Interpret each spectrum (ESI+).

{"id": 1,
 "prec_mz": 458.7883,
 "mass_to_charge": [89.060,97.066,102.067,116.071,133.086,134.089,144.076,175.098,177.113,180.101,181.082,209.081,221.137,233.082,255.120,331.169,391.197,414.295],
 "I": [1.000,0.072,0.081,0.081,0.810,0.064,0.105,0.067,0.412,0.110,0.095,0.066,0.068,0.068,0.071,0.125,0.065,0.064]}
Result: Fragments with one fitting formula: 116.071 C5H10NO2+, 89.060 C4H9O2+. Possible markers: 89.060 (polyethylene glycol unit). No confident formula. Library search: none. RT 261 s.

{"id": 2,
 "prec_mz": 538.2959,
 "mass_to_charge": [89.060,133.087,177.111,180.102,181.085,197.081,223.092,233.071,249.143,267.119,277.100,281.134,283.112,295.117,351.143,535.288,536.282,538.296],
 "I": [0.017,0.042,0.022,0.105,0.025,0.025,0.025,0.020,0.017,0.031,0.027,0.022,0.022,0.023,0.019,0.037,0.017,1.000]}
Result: Fragments with one fitting formula: 89.060 C4H9O2+. Possible markers: 89.060 (polyethylene glycol unit). No confident formula. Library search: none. RT 269 s.

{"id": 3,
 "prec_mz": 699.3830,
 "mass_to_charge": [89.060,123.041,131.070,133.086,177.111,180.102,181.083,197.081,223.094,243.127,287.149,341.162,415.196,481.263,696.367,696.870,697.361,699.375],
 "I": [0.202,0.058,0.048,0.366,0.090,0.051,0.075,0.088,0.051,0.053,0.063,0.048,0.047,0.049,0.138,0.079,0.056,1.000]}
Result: Fragments with one fitting formula: 89.060 C4H9O2+. Possible markers: 89.060 (polyethylene glycol unit). No confident formula. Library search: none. RT 270 s.

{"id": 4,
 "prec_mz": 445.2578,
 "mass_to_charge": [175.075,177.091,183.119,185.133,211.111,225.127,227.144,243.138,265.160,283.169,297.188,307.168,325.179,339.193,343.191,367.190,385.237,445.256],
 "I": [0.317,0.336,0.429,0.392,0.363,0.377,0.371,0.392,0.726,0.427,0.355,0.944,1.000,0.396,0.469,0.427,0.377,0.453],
 "ion": ["C11H11O2+","C11H13O2+","C14H15+","C14H17+","C15H15O+","C16H17O+","C16H19O+","C16H19O2+","C19H21O+ (C7H16O5 lost)","C19H23O2+ (C7H14O4 lost)","C20H25O2+ (C6H12O4 lost)","","C21H25O3+ (C5H12O3 lost)","C22H27O3+ (C4H10O3 lost)","C21H27O4+ (C5H10O2 lost)","C23H27O4+ (C3H10O2 lost)","C24H33O4+ (C2H4O2 lost)","C26H37O6+ precursor"]}
Result: Tentative composition C26H37O6+. RT 274 s.

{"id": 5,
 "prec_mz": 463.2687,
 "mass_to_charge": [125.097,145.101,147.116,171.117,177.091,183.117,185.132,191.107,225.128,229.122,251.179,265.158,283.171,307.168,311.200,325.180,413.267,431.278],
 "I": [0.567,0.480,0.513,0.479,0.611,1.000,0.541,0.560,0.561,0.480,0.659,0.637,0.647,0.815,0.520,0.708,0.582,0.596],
 "ion": ["C8H13O+","C11H13+","C11H15+","C13H15+","C11H13O2+","C14H15+","C14H17+","C12H15O2+","C16H17O+","C15H17O2+","C19H23+","","C19H23O2+ (C7H16O5 lost)","","C21H27O2+ (C5H12O5 lost)","","",""]}
Result: Tentative composition C26H39O7+. Another ion of the same compound would help confirm this. RT 274 s.

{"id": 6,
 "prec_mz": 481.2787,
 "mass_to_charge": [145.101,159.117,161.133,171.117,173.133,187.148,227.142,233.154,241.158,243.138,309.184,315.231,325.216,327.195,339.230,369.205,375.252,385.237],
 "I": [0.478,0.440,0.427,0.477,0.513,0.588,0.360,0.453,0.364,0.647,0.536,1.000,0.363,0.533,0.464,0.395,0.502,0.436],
 "ion": ["C11H13+","C12H15+","C12H17+","C13H15+","C13H17+","C14H19+","C16H19O+","C15H21O2+","C17H21O+","C16H19O2+","","C21H31O2+ (C5H10O6 lost)","","","C23H31O2+ (C3H10O6 lost)","C23H29O4+ (C3H12O4 lost)","C23H35O4+ (C3H6O4 lost)","C24H33O4+ (C2H8O4 lost)"]}
Result: Tentative composition C26H41O8+. RT 280 s.

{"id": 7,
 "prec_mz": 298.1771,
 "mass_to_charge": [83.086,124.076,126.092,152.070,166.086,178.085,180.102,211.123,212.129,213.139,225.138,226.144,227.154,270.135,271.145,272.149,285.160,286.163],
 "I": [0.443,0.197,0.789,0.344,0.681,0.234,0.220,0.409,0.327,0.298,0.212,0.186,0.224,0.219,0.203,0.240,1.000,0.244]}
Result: Fragments with one fitting formula: 83.086 C6H11+. No confident formula. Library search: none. RT 281 s.

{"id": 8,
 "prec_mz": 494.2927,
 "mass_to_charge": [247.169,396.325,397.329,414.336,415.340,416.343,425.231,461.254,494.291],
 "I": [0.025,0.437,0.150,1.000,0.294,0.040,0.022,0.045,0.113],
 "ion": ["","C27H42NO+ (H2O4S lost)","","C27H44NO2+ (SO3 lost)","","","","","C27H44NO5S+ precursor"]}
Result: C27H44NO5S+; most likely C27H43NO5S as [M+H]+. No structure assigned. RT 285 s.

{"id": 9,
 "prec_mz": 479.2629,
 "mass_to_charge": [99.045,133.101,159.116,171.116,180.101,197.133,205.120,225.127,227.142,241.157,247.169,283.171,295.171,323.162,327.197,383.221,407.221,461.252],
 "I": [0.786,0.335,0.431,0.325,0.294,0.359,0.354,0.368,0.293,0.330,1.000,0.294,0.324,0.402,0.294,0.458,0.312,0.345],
 "ion": ["C5H7O2+","C10H13+","C12H15+","C13H15+","","C15H17+","","C16H17O+","C16H19O+","C17H21O+","C16H23O2+","C19H23O2+ (C7H16O6 lost)","","","C21H27O3+ (C5H12O5 lost)","C24H31O4+ (C2H8O4 lost)","C26H31O4+ (H8O4 lost)","C26H37O7+ (H2O lost)"]}
Result: C26H39O8+; most likely C26H38O8 as [M+H]+. No structure assigned. This scan alone may not settle the call. RT 286 s.
Ranked candidates for C26H38O8 [M+H]+: C=C1CC2C(C)(CCC(=O)O)C(C(C)(C)O)CCC2(C)C2C(=O)OC(C)(C(=O)OC)C(=O)C12C 15%; C=C1CC2C(C)(CCC(=O)O)C(C(C)(C)O)CCC2(C)C2(C(=O)OC)C(=O)C(C)(O)C(=O)C12C 3%; not listed 82%

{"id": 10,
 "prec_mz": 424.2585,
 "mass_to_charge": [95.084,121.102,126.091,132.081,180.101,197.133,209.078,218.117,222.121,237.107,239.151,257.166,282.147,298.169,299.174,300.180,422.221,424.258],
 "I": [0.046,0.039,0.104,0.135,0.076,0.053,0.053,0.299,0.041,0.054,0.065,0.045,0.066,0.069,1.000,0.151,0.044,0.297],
 "ion": ["","","C7H12NO+","C9H10N+","C10H14NO2+","C15H17+","","C13H16NO2+","","","","C16H21N2O+ (C9H13NO2 lost)","C18H20NO2+ (C7H14N2O lost)","","C18H23N2O2+ (C7H11NO lost)","","","C25H34N3O3+ precursor"]}
Result: Tentative composition C25H34N3O3+. RT 288 s.

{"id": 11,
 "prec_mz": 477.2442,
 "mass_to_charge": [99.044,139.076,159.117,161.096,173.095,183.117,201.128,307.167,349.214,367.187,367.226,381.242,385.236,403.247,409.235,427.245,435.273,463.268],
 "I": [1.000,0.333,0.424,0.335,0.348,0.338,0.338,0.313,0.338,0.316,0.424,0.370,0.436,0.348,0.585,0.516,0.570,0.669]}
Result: Neutral losses: C2H2O3 to 403.247. Fragments with one fitting formula: 159.117 C12H15+. No confident formula. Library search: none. RT 291 s.

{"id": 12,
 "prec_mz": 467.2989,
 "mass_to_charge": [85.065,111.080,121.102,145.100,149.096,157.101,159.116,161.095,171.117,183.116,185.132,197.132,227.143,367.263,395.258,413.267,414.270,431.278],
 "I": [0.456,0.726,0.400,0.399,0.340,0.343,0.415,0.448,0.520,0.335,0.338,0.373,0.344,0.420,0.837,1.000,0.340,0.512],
 "ion": ["C5H9O+","C7H11O+","C9H13+","C11H13+","C10H13O+","C12H13+","C12H15+","C11H13O+","C13H15+","C14H15+","C14H17+","C15H17+","C16H19O+","C25H35O2+ (CH8O5 lost)","C26H35O3+ (H8O4 lost)","C26H37O4+ (3 H2O lost)","","C26H39O5+ (2 H2O lost)"]}
Result: Tentative composition C26H43O7+. RT 292 s.

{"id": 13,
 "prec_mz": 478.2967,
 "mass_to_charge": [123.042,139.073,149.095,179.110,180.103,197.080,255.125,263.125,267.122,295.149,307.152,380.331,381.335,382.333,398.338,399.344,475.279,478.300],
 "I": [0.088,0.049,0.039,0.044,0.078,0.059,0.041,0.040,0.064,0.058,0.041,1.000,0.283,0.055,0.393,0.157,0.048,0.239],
 "ion": ["","","","C8H19O2S+","C10H14NO2+","","","","","","","C27H42N+ (H2O4S lost)","","","C27H44NO+ (SO3 lost)","","","C27H44NO4S+ precursor"]}
Result: Tentative composition C27H44NO4S+. RT 298 s.

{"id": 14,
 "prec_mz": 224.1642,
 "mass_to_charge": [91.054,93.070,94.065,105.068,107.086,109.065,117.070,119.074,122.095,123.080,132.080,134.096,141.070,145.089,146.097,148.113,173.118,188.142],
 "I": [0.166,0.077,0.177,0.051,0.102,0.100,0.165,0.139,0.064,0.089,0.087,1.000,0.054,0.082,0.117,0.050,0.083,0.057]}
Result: Formula candidates: C13H22NO2+ (81% of fragment height). Assuming C13H22NO2+: assigned ions: 188.142 C13H18N+, 148.113 C10H14N+, 146.097 C10H12N+, 134.096 C9H12N+, 122.095 C8H12N+, 117.070 C9H9+, 109.065 C7H9O+, 107.086 C8H11+, 94.065 C6H8N+, 93.070 C7H9+, 91.054 C7H7+. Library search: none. RT 299 s.

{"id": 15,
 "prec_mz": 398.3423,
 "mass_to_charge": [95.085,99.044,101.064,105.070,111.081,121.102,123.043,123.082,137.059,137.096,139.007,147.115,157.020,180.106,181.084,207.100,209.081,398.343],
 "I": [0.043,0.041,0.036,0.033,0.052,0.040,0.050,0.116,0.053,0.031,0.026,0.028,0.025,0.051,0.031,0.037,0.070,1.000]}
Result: Fragments with one fitting formula: 121.102 C9H13+. No confident formula. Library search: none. RT 322 s.

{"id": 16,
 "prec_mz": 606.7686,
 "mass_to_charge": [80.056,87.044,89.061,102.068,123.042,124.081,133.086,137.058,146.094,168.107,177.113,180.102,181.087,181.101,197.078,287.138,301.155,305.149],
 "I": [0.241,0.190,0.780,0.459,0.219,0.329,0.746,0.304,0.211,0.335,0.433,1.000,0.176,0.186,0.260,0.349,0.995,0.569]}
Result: Fragments with one fitting formula: 89.061 C4H9O2+, 87.044 C4H7O2+. Possible markers: 89.061 (polyethylene glycol unit). No confident formula. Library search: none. RT 324 s.

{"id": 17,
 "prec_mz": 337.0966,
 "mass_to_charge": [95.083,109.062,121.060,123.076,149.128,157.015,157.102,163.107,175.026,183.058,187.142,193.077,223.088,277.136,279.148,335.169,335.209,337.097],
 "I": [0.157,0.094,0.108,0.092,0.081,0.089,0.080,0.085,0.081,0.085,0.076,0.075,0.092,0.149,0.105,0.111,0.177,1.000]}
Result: Tentative composition C17H15FN2NaO3+. RT 385 s.

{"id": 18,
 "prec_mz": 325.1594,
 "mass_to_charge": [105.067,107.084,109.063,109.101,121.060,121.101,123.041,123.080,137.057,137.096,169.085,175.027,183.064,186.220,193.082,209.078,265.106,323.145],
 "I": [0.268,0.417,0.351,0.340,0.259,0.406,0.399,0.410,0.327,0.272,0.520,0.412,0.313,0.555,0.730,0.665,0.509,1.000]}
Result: No confident formula. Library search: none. RT 488 s.

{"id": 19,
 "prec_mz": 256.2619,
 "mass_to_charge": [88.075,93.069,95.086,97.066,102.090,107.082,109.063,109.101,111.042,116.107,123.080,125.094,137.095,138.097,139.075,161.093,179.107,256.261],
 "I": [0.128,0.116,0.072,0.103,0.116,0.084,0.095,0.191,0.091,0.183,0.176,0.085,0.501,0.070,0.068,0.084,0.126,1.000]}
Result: C16H34NO+; most likely C16H33NO as [M+H]+. No structure assigned. RT 495 s.

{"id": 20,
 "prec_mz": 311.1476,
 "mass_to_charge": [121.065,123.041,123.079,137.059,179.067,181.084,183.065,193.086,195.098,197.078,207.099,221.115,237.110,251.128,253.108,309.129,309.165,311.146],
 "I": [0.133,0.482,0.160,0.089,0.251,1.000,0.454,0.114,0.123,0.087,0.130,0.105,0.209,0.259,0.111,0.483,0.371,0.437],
 "ion": ["C8H9O+ (C6H15NaO5 lost)","","","","C8H12NaO3+ (C6H12O3 lost)","","C9H11O4+ (C5H13NaO2 lost)","","","","C10H16NaO3+ (C4H8O3 lost)","C11H18NaO3+ (C3H6O3 lost)","","","","","","C14H24NaO6+ precursor"]}
Result: Tentative composition C14H24NaO6+. This spectrum alone may not be enough to confirm it. RT 743 s.

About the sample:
Species: Homo sapiens
Acquired on: maXis
Method: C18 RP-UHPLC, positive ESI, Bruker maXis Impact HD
Material: feces (swab extract)
Extract: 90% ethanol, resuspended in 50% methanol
Study: feeding study
Keywords: human, fecal, swab wash test
